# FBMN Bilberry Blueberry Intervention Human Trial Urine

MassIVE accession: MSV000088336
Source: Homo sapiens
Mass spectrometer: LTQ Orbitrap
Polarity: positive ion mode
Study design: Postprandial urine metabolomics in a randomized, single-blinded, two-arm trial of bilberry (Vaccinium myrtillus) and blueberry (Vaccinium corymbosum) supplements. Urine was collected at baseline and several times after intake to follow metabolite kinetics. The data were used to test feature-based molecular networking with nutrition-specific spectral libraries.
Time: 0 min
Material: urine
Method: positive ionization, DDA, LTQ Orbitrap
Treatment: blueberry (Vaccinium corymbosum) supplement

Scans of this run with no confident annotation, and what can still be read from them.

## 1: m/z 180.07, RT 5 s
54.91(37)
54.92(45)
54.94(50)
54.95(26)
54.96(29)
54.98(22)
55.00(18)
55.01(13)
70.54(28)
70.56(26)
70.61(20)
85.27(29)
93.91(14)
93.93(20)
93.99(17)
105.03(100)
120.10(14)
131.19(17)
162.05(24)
Ion formula C9H10NO3+; adduct and structure open. A better scan would help confirm this.

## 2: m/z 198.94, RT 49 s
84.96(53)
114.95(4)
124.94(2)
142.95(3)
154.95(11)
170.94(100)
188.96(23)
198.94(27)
Reads as inorganic or metal-containing ion. A better scan would help confirm this.

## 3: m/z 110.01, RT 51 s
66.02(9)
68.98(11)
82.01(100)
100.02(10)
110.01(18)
Reads as magnesium adduct ion (MgC3H4NO2+). A better scan would help confirm this.

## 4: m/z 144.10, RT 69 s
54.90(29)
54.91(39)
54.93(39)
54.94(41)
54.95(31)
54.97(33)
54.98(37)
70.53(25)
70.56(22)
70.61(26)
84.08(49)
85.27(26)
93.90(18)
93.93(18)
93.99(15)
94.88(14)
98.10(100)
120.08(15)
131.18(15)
Ion formula C7H14NO2+; adduct and structure open. A better scan would help confirm this.

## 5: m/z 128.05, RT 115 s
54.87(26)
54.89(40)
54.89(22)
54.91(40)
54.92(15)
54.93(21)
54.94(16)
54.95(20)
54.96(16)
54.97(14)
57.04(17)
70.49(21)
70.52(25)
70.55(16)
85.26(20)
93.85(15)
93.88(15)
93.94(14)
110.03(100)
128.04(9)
Ion formula C4H6N3O2+; adduct and structure open. A better scan would help confirm this.

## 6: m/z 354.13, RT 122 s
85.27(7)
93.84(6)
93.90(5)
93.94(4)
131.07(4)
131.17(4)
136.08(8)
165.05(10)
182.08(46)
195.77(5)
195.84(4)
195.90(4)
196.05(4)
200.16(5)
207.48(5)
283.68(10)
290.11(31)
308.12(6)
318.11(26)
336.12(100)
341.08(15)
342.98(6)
Tentative composition C15H20N3O7+. A better scan would help confirm this.

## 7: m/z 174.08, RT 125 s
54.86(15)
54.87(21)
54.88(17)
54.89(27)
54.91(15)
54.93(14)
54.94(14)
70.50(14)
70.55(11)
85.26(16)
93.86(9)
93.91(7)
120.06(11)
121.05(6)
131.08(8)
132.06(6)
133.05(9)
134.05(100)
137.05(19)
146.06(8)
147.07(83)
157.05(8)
Tentative composition C8H8N5+. This spectrum alone may not be enough to confirm it.

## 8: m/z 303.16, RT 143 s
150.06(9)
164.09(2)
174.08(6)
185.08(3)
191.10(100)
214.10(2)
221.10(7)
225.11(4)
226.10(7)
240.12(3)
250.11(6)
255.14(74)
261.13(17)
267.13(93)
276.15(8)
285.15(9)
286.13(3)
Likely formula C14H18N6O2 ([M+H]+, ion C14H19N6O2+). A better scan would help confirm this.
Possible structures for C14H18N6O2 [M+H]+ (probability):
  25% Nc1nc(NC2CC2)c2ncn(C=C3CC3(CO)CO)c2n1
  4% C=CCNc1nc(N)nc2c1ncn2C=C1CC1(CO)CO
  71% other
